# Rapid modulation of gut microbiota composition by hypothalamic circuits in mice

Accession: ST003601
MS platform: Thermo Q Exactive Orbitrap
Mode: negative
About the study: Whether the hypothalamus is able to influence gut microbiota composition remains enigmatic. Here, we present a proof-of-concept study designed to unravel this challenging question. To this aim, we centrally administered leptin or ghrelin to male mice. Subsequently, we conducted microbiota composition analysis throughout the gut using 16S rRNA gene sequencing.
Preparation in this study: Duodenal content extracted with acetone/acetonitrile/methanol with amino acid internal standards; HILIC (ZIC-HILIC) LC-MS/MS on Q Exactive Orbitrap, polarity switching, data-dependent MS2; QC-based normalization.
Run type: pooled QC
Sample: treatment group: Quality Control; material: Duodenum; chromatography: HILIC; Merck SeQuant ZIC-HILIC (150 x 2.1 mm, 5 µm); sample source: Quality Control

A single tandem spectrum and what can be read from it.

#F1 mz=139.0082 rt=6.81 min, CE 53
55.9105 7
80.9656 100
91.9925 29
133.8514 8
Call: Likely inorganic or metal-containing ion.
